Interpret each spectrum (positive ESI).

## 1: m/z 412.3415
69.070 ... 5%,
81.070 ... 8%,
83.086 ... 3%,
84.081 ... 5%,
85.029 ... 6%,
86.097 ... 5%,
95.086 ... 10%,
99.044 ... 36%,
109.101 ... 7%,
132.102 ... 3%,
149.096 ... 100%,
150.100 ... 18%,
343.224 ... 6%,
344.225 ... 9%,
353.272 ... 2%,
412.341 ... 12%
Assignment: Ion formula probably C24H46NO4+. A better scan would help confirm this. tR 6.7 min.
Peak assignments: 412.341 precursor; 149.096 C10H13O+; 109.101 C8H13+; 99.044 C5H7O2+; 95.086 C7H11+; 86.097 C5H12N+; 85.029 C4H5O2+; 84.081 C5H10N+; 81.070 C6H9+; 69.070 C5H9+

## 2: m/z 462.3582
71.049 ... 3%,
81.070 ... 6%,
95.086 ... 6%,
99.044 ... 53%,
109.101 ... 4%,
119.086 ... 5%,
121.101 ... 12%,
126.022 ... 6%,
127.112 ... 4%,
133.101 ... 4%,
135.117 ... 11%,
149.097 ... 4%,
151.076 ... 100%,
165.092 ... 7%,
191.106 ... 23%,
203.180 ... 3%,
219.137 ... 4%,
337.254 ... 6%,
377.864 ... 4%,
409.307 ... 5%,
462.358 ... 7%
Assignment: Ion C28H48NO4+, likely [M+NH4]+ of C28H44O4; structure open. tR 6.9 min.
Peak assignments: 462.358 precursor; 191.106 C12H15O2+; 165.092 C10H13O2+; 151.076 C9H11O2+; 149.097 C10H13O+; 135.117 C10H15+; 127.112 C8H15O+; 121.101 C9H13+; 119.086 C9H11+; 109.101 C8H13+; 99.044 C5H7O2+; 95.086 C7H11+; 81.070 C6H9+

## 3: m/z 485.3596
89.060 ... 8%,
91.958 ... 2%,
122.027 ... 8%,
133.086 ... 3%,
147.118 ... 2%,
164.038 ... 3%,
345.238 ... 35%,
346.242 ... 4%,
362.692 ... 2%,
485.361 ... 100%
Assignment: Low-mass fragments fit 133.086 C6H13O3+, 89.060 C4H9O2+. Possible markers: 89.060 (polyethylene glycol unit). Formula: undetermined. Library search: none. tR 6.9 min.

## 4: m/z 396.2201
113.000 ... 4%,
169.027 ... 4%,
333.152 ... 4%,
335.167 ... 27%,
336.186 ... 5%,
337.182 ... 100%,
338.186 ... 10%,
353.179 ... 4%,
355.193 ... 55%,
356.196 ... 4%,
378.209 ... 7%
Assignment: Formula candidates: C21H34NO4S+ (score 0.85, explains 66%). Top candidate: [M+H]+ of C21H33NO4S. Assuming C21H34NO4S+: fragments: 378.209 C21H32NO3S+, 355.193 C19H31O4S+, 353.179 C19H29O4S+, 337.182 C19H29O3S+, 335.167 C19H27O3S+, 333.152 C19H25O3S+. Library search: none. tR 6.9 min.

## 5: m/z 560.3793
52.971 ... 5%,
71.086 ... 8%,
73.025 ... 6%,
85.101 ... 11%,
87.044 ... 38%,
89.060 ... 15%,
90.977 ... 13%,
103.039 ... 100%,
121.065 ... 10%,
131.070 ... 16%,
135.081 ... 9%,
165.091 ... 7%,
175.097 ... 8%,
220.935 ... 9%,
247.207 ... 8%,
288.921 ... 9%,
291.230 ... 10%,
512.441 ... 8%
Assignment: Tentatively CCCCCCCCCc1ccc(OCCOCCOCCOCCOCCOCCOCC(=O)O)cc1 (C29H50O9, [M+NH4]+). tR 6.9 min.
Peak assignments: 247.207 C17H27O+; 175.097 C8H15O4+; 165.091 C10H13O2+; 135.081 C9H11O+; 131.070 C6H11O3+; 121.065 C8H9O+; 103.039 C4H7O3+; 89.060 C4H9O2+; 87.044 C4H7O2+; 85.101 C6H13+; 71.086 C5H11+
Ranked candidates for C29H50O9 [M+NH4]+: CCCCCCCCCc1ccc(OCCOCCOCCOCCOCCOCCOCC(=O)O)cc1: 0.69; CCC(C)CCC(CC)c1ccc(OCCOCCOCCOCCOCCOCCOCC(=O)O)cc1: 0.03; something else: 0.28

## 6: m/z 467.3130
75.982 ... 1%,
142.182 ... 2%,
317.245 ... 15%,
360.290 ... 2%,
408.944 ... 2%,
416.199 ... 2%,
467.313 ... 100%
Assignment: Ion formula probably C28H44NaO4+. A better scan would help confirm this. tR 6.9 min.
Peak assignments: 467.313 precursor; 317.245 C19H34NaO2+

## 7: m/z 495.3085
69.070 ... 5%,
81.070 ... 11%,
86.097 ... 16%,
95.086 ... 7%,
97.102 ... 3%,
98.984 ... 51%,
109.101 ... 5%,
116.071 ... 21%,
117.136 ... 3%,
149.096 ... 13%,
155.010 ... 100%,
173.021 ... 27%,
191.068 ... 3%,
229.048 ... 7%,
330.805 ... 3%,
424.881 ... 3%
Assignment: Low-mass fragments fit 149.096 C10H13O+, 116.071 C5H10NO2+, 109.101 C8H13+, 95.086 C7H11+, 86.097 C5H12N+, 81.070 C6H9+. Possible markers: 86.097 (leucine or isoleucine immonium). Formula: undetermined. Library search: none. tR 6.9 min.

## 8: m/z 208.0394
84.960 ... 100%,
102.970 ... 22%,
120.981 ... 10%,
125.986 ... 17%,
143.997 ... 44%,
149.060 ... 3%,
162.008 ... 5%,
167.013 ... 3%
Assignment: Reads as calcium adduct ion (CaC7H10N3O2+). tR 6.8 min.

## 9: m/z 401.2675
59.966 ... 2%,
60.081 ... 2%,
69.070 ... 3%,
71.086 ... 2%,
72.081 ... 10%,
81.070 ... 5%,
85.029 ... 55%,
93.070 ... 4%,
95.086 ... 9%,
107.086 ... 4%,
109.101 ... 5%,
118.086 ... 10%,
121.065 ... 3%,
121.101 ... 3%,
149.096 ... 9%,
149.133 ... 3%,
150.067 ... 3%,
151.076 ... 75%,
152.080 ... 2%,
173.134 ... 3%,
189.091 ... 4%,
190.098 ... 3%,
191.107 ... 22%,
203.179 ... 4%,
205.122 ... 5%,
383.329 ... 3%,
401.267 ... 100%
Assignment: Ion C25H37O4+, likely [M+H]+ of C25H36O4; structure open. Class: Prenol lipids. tR 6.8 min.
Peak assignments: 401.267 precursor; 205.122 C13H17O2+; 203.179 C15H23+; 191.107 C12H15O2+; 189.091 C12H13O2+; 151.076 C9H11O2+; 149.096 C10H13O+; 121.101 C9H13+; 121.065 C8H9O+; 109.101 C8H13+; 107.086 C8H11+; 95.086 C7H11+; 93.070 C7H9+; 85.029 C4H5O2+; 81.070 C6H9+; 69.070 C5H9+
Ranked candidates for C25H36O4 [M+H]+: 11'-carboxy-gamma-tocotrienol, CC(=CCCC1(C)CCc2cc(O)c(C)c(C)c2O1)CCC=C(C)CCC(=O)O: 0.51; CCCOC(=O)C(C)=CCCC(C)=CCCC1(C)CCc2cc(O)cc(C)c2O1: 0.08; something else: 0.41

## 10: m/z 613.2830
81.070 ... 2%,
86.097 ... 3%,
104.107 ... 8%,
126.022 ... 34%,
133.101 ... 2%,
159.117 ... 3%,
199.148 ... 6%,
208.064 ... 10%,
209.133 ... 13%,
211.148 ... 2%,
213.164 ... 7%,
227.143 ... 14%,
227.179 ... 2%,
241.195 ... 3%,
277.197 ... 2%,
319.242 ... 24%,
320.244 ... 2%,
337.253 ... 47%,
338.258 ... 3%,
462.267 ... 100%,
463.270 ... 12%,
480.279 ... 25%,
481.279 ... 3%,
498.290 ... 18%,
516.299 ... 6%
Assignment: Ion formula C26H49N2O10S2+; adduct and structure open. tR 6.9 min.

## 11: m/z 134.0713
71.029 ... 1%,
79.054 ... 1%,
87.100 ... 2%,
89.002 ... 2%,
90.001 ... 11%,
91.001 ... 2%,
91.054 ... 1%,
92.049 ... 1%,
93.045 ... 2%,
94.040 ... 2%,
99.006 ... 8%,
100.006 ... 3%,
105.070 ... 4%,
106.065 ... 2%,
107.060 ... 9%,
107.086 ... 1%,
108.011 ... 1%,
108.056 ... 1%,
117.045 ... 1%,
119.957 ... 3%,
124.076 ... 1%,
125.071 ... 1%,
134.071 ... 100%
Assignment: Ion C7H8N3+, likely [M+H]+ of C7H7N3; structure open. tR 7.0 min.

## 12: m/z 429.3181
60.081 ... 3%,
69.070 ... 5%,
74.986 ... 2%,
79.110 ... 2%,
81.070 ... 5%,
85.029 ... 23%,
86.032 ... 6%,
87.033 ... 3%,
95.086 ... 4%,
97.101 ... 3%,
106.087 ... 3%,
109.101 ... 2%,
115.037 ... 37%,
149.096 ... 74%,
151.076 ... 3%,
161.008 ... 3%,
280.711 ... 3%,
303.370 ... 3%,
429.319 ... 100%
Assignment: Ion C22H46NaO6+, likely [M+Na]+ of C22H46O6; structure open. tR 6.8 min.
Peak assignments: 429.319 precursor; 149.096 C10H13O+; 115.037 C3H8NaO3+; 95.086 C7H11+; 85.029 C4H5O2+; 81.070 C6H9+; 69.070 C5H9+

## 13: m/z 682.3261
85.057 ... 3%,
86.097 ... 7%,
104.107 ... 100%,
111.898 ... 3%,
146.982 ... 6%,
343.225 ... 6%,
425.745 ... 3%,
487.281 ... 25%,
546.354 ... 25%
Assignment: Low-mass fragments fit 104.107 C5H14NO+, 86.097 C5H12N+. Possible markers: 104.107 (choline). Formula: undetermined. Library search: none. tR 6.9 min.

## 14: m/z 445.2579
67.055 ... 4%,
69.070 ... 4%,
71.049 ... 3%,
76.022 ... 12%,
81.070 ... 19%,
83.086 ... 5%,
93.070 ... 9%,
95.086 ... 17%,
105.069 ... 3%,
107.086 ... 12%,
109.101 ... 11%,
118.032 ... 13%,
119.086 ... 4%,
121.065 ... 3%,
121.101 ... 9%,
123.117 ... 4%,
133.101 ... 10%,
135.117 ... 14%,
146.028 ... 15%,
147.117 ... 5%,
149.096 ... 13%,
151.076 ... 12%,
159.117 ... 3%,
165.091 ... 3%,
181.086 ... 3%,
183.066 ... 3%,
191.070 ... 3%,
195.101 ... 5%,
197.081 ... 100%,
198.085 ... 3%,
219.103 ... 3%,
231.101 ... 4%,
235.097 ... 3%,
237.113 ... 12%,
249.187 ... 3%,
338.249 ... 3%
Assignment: Ion formula probably C26H37O6+. tR 7.0 min.
Peak assignments: 237.113 C13H17O4+; 197.081 C10H13O4+; 195.101 C11H15O3+; 151.076 C9H11O2+; 149.096 C10H13O+; 147.117 C11H15+; 135.117 C10H15+; 133.101 C10H13+; 123.117 C9H15+; 121.101 C9H13+; 109.101 C8H13+; 107.086 C8H11+; 95.086 C7H11+; 93.070 C7H9+; 83.086 C6H11+; 81.070 C6H9+; 69.070 C5H9+

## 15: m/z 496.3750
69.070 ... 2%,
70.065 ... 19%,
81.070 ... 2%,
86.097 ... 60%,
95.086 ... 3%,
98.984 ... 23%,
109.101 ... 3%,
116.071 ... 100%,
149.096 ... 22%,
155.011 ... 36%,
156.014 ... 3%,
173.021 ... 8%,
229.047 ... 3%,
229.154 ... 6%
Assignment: Ion formula probably C27H50N3O5+. tR 6.8 min.
Peak assignments: 229.154 C11H21N2O3+; 149.096 C10H13O+; 116.071 C5H10NO2+; 86.097 C5H12N+; 70.065 C4H8N+

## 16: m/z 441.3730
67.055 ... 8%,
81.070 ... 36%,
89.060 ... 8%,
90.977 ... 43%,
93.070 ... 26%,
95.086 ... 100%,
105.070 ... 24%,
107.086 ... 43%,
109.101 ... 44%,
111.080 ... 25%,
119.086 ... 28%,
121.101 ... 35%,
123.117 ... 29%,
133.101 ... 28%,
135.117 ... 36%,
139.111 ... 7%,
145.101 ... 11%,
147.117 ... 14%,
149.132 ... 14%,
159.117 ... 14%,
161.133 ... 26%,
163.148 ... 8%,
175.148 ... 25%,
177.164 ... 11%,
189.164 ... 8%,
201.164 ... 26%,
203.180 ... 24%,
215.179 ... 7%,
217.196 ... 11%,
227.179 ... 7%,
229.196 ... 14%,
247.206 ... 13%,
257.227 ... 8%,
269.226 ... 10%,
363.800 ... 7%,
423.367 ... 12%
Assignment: Ion C30H49O2+, likely [M+H]+ of C30H48O2; structure open. Class: Prenol lipids. tR 6.8 min.
Peak assignments: 269.226 C20H29+; 257.227 C19H29+; 247.206 C17H27O+; 229.196 C17H25+; 227.179 C17H23+; 217.196 C16H25+; 215.179 C16H23+; 203.180 C15H23+; 201.164 C15H21+; 189.164 C14H21+; 177.164 C13H21+; 175.148 C13H19+; 163.148 C12H19+; 161.133 C12H17+; 159.117 C12H15+; 149.132 C11H17+; 147.117 C11H15+; 145.101 C11H13+; 139.111 C9H15O+; 135.117 C10H15+; 133.101 C10H13+; 123.117 C9H15+; 121.101 C9H13+; 119.086 C9H11+; 111.080 C7H11O+; 109.101 C8H13+; 107.086 C8H11+; 105.070 C8H9+; 95.086 C7H11+; 93.070 C7H9+; 81.070 C6H9+; 67.055 C5H7+
Ranked candidates: Soyaspongenol C, CC1(C)C=CC2(C)CCC3(C)C(=CCC4C5(C)CCC(O)C(C)(CO)C5CCC43C)C2C1 as [M+H]+: 0.21; soyasapogenol B, CC1(C)CC(O)C2(C)CCC3(C)C(=CCC4C5(C)CCC(O)C(C)(CO)C5CCC43C)C2C1 as [M+H-H2O]+: 0.08; CC1C(=O)CCC2C1(C)CCC1C2(C)CCC2(C)C3CC(C)(CO)CCC3(CO)CCC12C as [M+H-H2O]+: 0.03; something else: 0.68
